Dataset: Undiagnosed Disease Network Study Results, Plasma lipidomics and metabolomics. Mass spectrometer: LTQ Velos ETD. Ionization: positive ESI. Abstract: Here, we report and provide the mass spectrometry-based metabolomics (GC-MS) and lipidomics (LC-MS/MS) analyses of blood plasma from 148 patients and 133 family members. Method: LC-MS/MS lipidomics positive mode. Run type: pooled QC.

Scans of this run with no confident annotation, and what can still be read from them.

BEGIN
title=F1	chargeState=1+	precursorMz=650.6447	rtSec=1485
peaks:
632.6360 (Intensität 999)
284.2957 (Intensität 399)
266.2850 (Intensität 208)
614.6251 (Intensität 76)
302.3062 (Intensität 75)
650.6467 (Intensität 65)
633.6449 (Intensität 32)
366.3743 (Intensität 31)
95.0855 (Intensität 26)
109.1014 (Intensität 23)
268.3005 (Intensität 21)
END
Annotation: Tentatively the lipid Cer 42:1;O2 (C42H83NO3, [M+H]+).
Peak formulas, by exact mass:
- 650.6467 = precursor
- 632.6360 = C42H82NO2+ (H2O lost)
- 614.6251 = C42H80NO+ (2 H2O lost)
- 302.3062 = C18H40NO2+
- 284.2957 = C18H38NO+
- 266.2850 = C18H36N+

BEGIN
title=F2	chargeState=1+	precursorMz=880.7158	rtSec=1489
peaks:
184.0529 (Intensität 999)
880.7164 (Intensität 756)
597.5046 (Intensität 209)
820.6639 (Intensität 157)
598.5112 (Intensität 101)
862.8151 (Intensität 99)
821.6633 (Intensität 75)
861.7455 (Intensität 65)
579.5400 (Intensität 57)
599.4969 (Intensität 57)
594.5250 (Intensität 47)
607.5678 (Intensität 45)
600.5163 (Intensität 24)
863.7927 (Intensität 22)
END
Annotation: Probably PC O-44:4, C52H98NO7P, as [M+H]+. A better scan would help confirm this.
Peak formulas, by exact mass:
- 880.7164 = precursor
- 607.5678 = C39H75O4+
- 594.5250 = C33H73NO5P+

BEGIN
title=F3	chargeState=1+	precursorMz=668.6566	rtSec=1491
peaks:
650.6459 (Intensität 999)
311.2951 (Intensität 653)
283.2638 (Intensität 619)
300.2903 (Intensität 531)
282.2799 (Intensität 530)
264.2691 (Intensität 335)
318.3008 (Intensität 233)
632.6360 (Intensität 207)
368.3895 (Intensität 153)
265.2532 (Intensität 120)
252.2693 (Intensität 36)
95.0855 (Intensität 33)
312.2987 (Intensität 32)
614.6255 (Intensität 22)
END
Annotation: Probably Cer 42:0;O3, C42H85NO4, as [M+H]+.
Peak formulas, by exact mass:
- 650.6459 = C42H84NO3+ (H2O lost)
- 632.6360 = C42H82NO2+ (2 H2O lost)
- 368.3895 = C24H50NO+
- 318.3008 = C18H40NO3+
- 311.2951 = C20H39O2+
- 300.2903 = C18H38NO2+
- 283.2638 = C18H35O2+
- 282.2799 = C18H36NO+
- 265.2532 = C18H33O+
- 264.2691 = C18H34N+

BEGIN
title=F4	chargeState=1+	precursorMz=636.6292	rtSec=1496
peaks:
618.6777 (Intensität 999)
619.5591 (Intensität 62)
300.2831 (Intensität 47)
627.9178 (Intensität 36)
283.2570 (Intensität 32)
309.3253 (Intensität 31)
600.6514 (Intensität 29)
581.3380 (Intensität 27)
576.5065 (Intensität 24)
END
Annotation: Ion formula C41H82NO3+; adduct and structure open. A better scan would help confirm this. Much of the strong signal is not assigned to this ion.

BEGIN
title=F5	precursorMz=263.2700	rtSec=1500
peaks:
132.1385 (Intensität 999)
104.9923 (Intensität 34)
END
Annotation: Tentative composition C14H35N2O2+.
Peak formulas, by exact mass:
- 132.1385 = C7H18NO+

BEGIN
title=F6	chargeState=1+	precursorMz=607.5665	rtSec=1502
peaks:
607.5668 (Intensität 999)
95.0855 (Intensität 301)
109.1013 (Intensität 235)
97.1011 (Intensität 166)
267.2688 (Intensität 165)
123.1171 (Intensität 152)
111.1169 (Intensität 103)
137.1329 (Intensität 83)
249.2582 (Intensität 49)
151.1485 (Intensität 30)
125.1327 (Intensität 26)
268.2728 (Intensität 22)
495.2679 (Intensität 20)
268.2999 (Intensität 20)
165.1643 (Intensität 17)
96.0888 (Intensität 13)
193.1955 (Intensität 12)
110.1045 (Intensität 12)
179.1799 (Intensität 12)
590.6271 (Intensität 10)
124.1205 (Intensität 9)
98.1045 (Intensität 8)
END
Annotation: Ion formula C39H75O4+; adduct and structure open. Likely class: Glycerolipids.
Peak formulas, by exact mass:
- 607.5668 = precursor
- 267.2688 = C18H35O+
- 249.2582 = C18H33+
- 193.1955 = C14H25+
- 165.1643 = C12H21+
- 151.1485 = C11H19+
- 137.1329 = C10H17+
- 125.1327 = C9H17+
- 123.1171 = C9H15+
- 111.1169 = C8H15+
- 109.1013 = C8H13+
- 97.1011 = C7H13+
- 95.0855 = C7H11+

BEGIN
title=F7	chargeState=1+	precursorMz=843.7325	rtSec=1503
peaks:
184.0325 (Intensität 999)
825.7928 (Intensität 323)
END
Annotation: Tentative composition C49H100N2O6P+. A better scan would help confirm this.

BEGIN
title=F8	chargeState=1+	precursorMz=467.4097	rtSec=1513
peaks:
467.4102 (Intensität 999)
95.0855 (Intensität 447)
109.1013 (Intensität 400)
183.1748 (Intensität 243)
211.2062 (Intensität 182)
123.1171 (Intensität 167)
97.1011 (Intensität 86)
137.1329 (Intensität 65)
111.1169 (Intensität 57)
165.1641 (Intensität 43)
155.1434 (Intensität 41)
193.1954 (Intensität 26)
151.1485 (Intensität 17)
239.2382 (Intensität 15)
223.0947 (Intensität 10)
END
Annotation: Tentative composition C29H55O4+.
Peak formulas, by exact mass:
- 467.4102 = precursor
- 211.2062 = C14H27O+
- 193.1954 = C14H25+
- 183.1748 = C12H23O+
- 165.1641 = C12H21+
- 155.1434 = C10H19O+
- 137.1329 = C10H17+
- 123.1171 = C9H15+
- 111.1169 = C8H15+
- 109.1013 = C8H13+
- 97.1011 = C7H13+
- 95.0855 = C7H11+

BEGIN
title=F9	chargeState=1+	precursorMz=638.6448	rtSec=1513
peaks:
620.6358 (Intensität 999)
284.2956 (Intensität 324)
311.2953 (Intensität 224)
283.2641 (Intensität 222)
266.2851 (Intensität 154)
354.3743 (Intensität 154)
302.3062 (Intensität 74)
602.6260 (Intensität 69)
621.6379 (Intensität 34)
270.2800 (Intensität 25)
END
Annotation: Probably Cer 41:0;O2, C41H83NO3, as [M+H]+.
Peak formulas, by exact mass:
- 620.6358 = C41H82NO2+ (H2O lost)
- 602.6260 = C41H80NO+ (2 H2O lost)
- 354.3743 = C23H48NO+
- 311.2953 = C20H39O2+
- 302.3062 = C18H40NO2+
- 284.2956 = C18H38NO+
- 283.2641 = C18H35O2+
- 266.2851 = C18H36N+

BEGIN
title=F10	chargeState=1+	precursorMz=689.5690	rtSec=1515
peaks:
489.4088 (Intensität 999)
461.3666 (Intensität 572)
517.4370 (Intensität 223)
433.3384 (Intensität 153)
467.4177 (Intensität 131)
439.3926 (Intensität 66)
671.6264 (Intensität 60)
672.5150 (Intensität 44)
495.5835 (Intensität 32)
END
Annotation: Ion formula C41H78NaO6+; adduct and structure open. A better scan would help confirm this.

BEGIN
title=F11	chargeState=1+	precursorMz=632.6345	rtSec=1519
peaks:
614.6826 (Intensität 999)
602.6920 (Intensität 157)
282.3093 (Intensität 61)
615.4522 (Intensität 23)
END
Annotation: Reads as inorganic or metal-containing ion.

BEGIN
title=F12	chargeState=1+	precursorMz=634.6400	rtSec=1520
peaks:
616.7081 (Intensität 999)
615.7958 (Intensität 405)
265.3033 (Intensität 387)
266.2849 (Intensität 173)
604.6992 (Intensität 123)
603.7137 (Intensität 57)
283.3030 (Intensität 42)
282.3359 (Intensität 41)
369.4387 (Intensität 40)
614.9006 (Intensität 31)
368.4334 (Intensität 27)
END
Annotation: Tentative composition C42H82NO2+. The selected precursor is its M+2 isotope peak.

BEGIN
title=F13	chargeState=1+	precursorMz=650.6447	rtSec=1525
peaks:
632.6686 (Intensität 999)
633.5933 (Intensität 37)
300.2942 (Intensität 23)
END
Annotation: Tentative composition C42H84NO3+. Much of the strong signal is not assigned to this ion.

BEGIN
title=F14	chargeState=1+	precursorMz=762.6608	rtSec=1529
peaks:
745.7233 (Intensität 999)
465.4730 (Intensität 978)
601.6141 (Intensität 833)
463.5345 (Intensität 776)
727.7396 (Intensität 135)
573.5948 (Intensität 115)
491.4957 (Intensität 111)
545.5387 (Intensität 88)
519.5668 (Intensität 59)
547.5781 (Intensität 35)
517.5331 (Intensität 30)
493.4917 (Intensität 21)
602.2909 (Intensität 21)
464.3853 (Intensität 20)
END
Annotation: Ion formula C47H88NO6+; adduct and structure open. A better scan would help confirm this.

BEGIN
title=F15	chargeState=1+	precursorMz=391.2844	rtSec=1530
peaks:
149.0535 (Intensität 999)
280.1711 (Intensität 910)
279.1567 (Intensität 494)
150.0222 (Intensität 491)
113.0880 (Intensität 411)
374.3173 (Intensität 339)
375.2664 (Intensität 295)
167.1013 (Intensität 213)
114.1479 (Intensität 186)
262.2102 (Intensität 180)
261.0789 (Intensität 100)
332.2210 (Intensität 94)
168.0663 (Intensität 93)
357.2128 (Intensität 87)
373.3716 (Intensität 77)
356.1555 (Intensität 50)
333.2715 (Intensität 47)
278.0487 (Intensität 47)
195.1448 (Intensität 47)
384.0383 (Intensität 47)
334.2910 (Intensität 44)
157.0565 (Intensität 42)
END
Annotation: Tentative composition C24H39O4+. Much of the strong signal is not assigned to this ion.

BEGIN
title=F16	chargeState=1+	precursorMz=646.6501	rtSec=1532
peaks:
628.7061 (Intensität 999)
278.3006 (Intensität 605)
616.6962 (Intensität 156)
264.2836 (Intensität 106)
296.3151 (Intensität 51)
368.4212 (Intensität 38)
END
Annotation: Ion formula C43H84NO2+; adduct and structure open. A better scan would help confirm this. Much of the strong signal is not assigned to this ion.

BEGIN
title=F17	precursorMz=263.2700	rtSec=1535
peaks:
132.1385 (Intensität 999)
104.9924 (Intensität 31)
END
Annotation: Tentative composition C14H35N2O2+.
Peak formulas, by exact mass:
- 132.1385 = C7H18NO+

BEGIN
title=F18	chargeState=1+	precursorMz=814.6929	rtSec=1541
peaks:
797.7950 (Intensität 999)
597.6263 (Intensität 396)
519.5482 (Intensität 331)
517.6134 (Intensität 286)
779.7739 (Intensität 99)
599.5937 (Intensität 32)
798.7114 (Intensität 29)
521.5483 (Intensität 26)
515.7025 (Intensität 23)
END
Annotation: Tentative composition C51H92NO6+.

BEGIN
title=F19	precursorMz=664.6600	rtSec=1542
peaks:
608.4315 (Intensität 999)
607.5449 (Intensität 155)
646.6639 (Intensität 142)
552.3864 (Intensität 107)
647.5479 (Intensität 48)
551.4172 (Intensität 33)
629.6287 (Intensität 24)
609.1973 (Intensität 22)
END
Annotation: Tentative composition C43H86NO3+. A better scan would help confirm this. Much of the strong signal is not assigned to this ion.

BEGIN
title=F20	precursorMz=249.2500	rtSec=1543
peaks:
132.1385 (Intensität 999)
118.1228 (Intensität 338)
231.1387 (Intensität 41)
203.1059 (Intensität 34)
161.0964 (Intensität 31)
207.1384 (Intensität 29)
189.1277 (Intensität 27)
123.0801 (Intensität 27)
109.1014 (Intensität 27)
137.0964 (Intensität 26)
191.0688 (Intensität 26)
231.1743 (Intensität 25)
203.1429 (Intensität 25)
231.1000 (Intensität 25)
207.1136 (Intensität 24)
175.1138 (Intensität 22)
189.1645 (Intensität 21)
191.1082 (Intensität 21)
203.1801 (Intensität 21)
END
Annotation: No formula scored well. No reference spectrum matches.

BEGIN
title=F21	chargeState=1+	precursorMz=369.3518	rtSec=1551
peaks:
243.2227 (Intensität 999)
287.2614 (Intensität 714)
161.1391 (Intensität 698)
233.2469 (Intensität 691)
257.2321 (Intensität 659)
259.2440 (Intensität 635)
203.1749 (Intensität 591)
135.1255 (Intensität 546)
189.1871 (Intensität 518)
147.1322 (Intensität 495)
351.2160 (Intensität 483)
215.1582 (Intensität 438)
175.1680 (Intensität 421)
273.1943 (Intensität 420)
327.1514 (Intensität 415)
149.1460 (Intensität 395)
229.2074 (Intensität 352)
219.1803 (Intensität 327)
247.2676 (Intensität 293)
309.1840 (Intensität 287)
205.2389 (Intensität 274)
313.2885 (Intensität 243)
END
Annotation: Neutral losses: C4H8 to 313.2885. Fragments with one fitting formula: 161.1391 C6H17N4O+. No formula scored well. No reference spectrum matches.

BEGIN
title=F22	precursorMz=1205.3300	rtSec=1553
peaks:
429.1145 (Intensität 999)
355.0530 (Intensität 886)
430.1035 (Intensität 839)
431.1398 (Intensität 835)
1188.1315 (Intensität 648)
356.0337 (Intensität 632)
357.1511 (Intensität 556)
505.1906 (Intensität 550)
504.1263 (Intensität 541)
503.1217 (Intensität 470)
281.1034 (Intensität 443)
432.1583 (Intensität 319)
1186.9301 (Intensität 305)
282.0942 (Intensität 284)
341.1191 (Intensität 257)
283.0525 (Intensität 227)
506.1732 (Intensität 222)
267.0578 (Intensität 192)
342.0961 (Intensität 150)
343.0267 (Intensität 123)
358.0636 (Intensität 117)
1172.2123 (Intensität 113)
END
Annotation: Reads as siloxane background ion. A better scan would help confirm this.
